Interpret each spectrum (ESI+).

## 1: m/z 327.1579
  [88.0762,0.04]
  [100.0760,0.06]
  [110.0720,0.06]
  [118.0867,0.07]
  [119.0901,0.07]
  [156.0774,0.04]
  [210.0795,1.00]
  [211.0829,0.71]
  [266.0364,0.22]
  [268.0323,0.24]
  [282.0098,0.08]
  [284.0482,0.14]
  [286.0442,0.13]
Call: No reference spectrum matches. Formula: undetermined. Low-mass fragments fit 118.0867 C5H12NO2+, 100.0760 C5H10NO+. Eluted at 1.4 min.

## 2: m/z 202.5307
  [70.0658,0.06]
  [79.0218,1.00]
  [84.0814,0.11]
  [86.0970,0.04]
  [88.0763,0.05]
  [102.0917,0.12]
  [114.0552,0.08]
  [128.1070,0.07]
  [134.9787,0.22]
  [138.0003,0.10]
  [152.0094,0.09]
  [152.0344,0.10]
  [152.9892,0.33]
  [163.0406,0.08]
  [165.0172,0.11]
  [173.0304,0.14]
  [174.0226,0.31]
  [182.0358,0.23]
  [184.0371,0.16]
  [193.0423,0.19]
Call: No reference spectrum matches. Formula: undetermined. Eluted at 1.4 min.

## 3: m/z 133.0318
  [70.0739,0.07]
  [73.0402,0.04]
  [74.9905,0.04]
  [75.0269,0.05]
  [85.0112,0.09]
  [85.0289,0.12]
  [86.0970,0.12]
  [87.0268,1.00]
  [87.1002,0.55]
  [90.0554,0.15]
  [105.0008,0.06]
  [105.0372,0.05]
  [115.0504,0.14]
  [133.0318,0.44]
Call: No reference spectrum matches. Formula: undetermined. Neutral losses: CH2O2 to 87.0268, CH4S to 85.0289. Low-mass fragments fit 85.0289 C4H5O2+. Eluted at 1.5 min.

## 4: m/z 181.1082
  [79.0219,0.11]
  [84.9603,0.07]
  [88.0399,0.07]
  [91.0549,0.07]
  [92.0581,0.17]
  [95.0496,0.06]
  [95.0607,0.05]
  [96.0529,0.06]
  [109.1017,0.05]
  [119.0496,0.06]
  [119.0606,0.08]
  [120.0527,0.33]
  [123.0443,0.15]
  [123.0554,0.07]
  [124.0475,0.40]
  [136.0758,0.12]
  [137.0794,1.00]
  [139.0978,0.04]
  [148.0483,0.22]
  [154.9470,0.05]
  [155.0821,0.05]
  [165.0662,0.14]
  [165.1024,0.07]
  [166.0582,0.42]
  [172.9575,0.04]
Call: Ion formula C8H13N4O+; adduct and structure open. This scan alone may not settle the call. Much of the strong signal is not assigned to this ion. Eluted at 1.5 min.

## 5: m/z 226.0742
  [70.0658,0.05] = C4H8N+
  [84.0451,0.05] = C4H6NO+
  [84.0814,1.00] = C5H10N+
  [100.0761,0.07] = C5H10NO+
  [101.0794,0.11]
  [116.0707,0.08] = C5H10NO2+
  [167.0036,0.06]
Call: Ion C7H16NO5S+, likely [M+H]+ of C7H15NO5S; structure open. This scan alone may not settle the call. Eluted at 1.6 min.
Possible structures for C7H15NO5S [M+H]+ (probability): 3-(4-oxidomorpholin-4-ium-4-yl)propane-1-sulfonic acid, O=S(=O)(O)CCC[N+]1([O-])CCOCC1 0.44 | something else 0.56

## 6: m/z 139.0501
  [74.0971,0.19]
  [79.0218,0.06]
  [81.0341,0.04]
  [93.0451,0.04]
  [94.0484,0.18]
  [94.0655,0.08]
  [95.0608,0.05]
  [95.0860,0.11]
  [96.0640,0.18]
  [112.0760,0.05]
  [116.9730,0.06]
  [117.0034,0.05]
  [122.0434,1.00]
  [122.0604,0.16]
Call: Ion C6H7N2O2+, likely [M+H]+ of C6H6N2O2; structure open. Much of the strong signal is not assigned to this ion. Eluted at 1.6 min.

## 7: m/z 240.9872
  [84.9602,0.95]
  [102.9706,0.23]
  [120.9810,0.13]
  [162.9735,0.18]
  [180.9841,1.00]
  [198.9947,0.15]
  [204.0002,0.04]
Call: Reads as inorganic or metal-containing ion. Eluted at 1.6 min.

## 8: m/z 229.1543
  [70.0658,0.26] = C4H8N+
  [72.0813,0.01] = C4H10N+
  [82.0655,0.01] = C5H8N+
  [84.0813,0.06] = C5H10N+
  [86.0970,0.02] = C5H12N+
  [98.0603,0.01] = C5H8NO+
  [100.0761,0.03] = C5H10NO+
  [112.0873,0.03]
  [114.0553,0.03] = C5H8NO2+
  [114.0910,0.01] = C6H12NO+
  [124.0757,0.03] = C7H10NO+
  [126.0911,0.01] = C7H12NO+
  [127.0869,0.02] = C6H11N2O+
  [128.0706,0.07] = C6H10NO2+
  [142.0863,0.24] = C7H12NO2+
  [150.9511,0.06]
  [168.9614,0.04]
  [169.0966,0.01] = C8H13N2O2+
  [170.0801,0.05]
  [170.0935,0.02]
  [183.1128,0.02] = C9H15N2O2+
  [184.1079,0.02]
  [187.1886,0.04]
  [212.1030,0.07]
  [229.1540,1.00] = precursor
Call: [M]+ of C11H21N2O3; best candidate, uncertain: Tmap, CC(C(=O)N1CCCC1C(=O)[O-])[N+](C)(C)C. Eluted at 1.6 min.
Possible structures for C11H20N2O3 [M]+ (probability): Tmap, CC(C(=O)N1CCCC1C(=O)[O-])[N+](C)(C)C 0.64 | something else 0.36

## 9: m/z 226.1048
  [100.0761,1.00] = C5H10NO+
  [104.0710,0.05] = C4H10NO2+
  [123.0112,0.16]
  [139.0364,0.07] = C5H8NaO3+
  [167.0314,0.35] = C6H8NaO4+
  [208.0634,0.05]
  [209.0719,0.05]
  [226.1051,0.88] = precursor
Call: Ion C9H17NNaO4+, likely [M+Na]+ of C9H17NO4; structure open. Eluted at 1.6 min.

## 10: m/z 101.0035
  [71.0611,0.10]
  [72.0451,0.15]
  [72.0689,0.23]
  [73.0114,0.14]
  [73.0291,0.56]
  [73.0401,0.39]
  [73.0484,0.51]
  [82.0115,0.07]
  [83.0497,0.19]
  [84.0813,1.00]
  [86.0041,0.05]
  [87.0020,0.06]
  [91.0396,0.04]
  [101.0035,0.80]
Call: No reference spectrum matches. Formula: undetermined. Eluted at 1.7 min.

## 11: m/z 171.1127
  [72.0814,0.03] = C4H10N+
  [85.0766,0.31] = C4H9N2+
  [87.0446,0.10] = C4H7O2+
  [135.0634,0.04]
  [153.0743,0.07]
  [171.1127,1.00] = precursor
Call: Ion C8H15N2O2+, likely [M+H]+ of C8H14N2O2; structure open. Eluted at 1.7 min.
Possible structures for C8H14N2O2 [M+H]+ (probability): 4-(3,4-dihydro-2H-pyrrol-5-ylamino)butanoic acid, O=C(O)CCCNC1=NCCC1 0.14 | something else 0.86

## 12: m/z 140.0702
  [74.0970,0.04]
  [79.0218,0.05]
  [81.0340,0.06] = C5H5O+
  [94.0655,0.05] = C6H8N+
  [95.0860,0.05]
  [122.0602,1.00] = C7H8NO+
  [123.0554,0.04]
  [140.0703,0.30] = precursor
Call: Ion C7H10NO2+, likely [M+H]+ of C7H9NO2; structure open. Eluted at 1.7 min.

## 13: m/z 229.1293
  [70.0658,0.50] = C4H8N+
  [82.0657,0.06] = C5H8N+
  [84.0813,0.27] = C5H10N+
  [100.0760,0.16] = C5H10NO+
  [112.0871,0.13] = C5H10N3+
  [113.0712,0.03] = C5H9N2O+
  [114.0552,0.04] = C5H8NO2+
  [127.0866,0.08] = C6H11N2O+
  [128.0707,0.43] = C6H10NO2+
  [143.1290,0.02] = C6H15N4+
  [158.0923,0.07] = C6H12N3O2+
  [169.0969,0.05] = C8H13N2O2+
  [170.0807,0.17] = C8H12NO3+
  [170.0927,0.14] = C7H12N3O2+
  [184.1080,0.06] = C8H14N3O2+
  [201.0980,0.03] = C7H13N4O3+
  [211.1190,0.03] = C9H15N4O2+
  [212.1028,0.37] = C9H14N3O3+
  [229.1294,1.00] = precursor
Call: Ion C9H17N4O3+, likely [M+H]+ of C9H16N4O3; structure open. Class: Carboxylic acids and derivatives. Eluted at 1.7 min.

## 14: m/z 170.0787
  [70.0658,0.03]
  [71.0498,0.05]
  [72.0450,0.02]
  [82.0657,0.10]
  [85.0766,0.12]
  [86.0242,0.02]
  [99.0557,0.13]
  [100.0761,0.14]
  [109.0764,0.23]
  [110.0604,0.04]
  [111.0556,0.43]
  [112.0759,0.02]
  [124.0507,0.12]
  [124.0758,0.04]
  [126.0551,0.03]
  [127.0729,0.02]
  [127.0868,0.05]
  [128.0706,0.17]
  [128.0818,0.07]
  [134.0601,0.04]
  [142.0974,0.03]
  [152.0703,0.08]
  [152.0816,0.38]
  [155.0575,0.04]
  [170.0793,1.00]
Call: Tentative composition C4H8N7O+. This scan alone may not settle the call. Much of the strong signal is not assigned to this ion. Eluted at 1.7 min.

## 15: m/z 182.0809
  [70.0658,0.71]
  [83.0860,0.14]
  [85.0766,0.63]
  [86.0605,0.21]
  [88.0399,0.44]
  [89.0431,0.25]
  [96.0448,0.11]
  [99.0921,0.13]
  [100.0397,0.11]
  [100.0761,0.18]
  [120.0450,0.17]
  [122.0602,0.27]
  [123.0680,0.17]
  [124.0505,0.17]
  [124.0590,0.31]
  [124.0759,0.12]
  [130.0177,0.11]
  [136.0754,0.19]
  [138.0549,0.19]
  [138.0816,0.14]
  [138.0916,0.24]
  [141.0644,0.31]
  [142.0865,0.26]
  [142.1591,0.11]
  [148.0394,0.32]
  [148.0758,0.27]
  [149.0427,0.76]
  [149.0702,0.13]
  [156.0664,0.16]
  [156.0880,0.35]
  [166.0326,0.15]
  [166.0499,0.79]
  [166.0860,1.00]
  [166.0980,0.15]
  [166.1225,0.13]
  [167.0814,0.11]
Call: Ion C9H12NO3+, likely [M+H]+ of C9H11NO3; structure open. Eluted at 1.8 min.

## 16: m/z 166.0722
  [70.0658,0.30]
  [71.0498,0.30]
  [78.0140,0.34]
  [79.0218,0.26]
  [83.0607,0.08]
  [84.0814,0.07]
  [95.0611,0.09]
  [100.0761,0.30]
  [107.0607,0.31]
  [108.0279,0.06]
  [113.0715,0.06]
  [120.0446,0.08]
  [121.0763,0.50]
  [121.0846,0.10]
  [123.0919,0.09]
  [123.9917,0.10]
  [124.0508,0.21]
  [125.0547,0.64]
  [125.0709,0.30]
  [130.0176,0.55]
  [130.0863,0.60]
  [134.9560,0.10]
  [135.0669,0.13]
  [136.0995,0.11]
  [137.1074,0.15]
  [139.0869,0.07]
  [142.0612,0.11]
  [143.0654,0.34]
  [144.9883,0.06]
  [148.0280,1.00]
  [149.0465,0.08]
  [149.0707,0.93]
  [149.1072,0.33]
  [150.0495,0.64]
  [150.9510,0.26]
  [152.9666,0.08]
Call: Tentative composition C6H8N5O+. This scan alone may not settle the call. Much of the strong signal is not assigned to this ion. Eluted at 1.8 min.

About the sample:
Species: Streptomyces scabies
MS platform: Q Exactive
Sample: extract: methanol; medium: OBA; genotype: knockout
Study: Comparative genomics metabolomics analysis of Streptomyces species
